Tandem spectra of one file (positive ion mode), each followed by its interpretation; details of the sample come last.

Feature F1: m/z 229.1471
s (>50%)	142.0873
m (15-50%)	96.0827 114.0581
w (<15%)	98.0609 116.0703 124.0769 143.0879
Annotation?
Small ions: 96.0827 C6H10N+. It comes off at 33 s.

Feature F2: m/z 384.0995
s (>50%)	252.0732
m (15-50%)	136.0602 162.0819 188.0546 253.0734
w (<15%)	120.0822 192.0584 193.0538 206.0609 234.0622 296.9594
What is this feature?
No confident match or formula. It comes off at 87 s.

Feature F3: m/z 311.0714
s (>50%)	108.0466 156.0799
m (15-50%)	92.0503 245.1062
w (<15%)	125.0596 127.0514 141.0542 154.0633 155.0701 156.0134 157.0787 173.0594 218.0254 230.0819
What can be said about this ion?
Candidate ion formulas, none certain: C13H15N2O5S+ 0.51. If right, neutral C13H14N2O5S, [M+H]+. Assuming C13H15N2O5S+: fragment formulas: 230.0819 C13H12NO3+, 173.0594 C11H9O2+, 156.0799 C11H10N+, 156.0134 C6H6NO2S+, 155.0701 C8H11O3+, 141.0542 C7H9O3+, 127.0514 C5H7N2O2+, 125.0596 C7H9O2+, 108.0466 C3H10NOS+, 92.0503 C6H6N+. It comes off at 186 s.

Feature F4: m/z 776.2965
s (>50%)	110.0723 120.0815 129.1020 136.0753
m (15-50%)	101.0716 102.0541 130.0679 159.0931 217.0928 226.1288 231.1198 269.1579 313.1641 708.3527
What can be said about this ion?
Small ions: 102.0541 C4H8NO2+, 101.0716 C4H9N2O+. It comes off at 251 s.

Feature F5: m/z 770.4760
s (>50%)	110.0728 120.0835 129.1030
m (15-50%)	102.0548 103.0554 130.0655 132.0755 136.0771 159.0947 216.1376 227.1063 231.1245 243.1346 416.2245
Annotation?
Small ions: 102.0548 C4H8NO2+. It comes off at 260 s.

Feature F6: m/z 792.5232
s (>50%)	184.0749
m (15-50%)	341.3095 354.2838 [C24H36NO+] 651.5364 [C43H71O4+] 652.5341 [C42H70NO4+] 653.5439
w (<15%)	125.0004 [C2H6O4P+] 161.1395 185.0778 212.0982 310.3163 355.2749 385.2706 654.5477
Best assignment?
Best ion formula, uncertain: C44H75NO9P+. Estimated probability 0.58. It comes off at 411 s.

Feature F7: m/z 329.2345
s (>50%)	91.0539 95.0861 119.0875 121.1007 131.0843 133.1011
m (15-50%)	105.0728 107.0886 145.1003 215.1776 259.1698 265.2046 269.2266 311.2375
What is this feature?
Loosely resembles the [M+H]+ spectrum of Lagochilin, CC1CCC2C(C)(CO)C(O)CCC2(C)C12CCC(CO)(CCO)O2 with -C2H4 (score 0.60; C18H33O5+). Candidate ion formulas, none certain: C18H33O5+ 0.48. It comes off at 413 s.

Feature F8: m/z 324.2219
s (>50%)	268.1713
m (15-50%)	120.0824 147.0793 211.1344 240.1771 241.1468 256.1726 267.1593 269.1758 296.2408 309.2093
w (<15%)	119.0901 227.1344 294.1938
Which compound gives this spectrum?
Candidate ion formulas, none certain: C18H30NO4+ 0.25. It comes off at 473 s.

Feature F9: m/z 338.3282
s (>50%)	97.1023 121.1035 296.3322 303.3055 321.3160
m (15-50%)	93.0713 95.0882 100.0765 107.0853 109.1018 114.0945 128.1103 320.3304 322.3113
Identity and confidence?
Small ions: 97.1023 C7H13+, 93.0713 C7H9+. It comes off at 485 s.

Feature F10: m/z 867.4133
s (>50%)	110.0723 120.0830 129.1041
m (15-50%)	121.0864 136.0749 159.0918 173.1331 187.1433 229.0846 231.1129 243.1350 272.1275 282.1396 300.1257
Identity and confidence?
Small ions: 129.1041 C6H13N2O+. It comes off at 605 s.

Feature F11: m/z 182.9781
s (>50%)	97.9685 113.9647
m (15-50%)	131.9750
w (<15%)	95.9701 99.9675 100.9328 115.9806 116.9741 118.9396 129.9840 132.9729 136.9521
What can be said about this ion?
Reads as inorganic or metal-containing ion. Estimated probability 0.80. It comes off at 620 s.

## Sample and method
Species: Mus musculus
Mass spectrometer: micrOTOF-Q II
Preparation in this study: Heart tissue extracted into aqueous and organic phases; analysed by LC-MS on a micrOTOF-Q II.
Material: heart tissue
Strain: C3H/HeJ
Extract: aqueous
Treatment: infected with Trypanosoma cruzi
Title: Determinants of Chagas disease progression
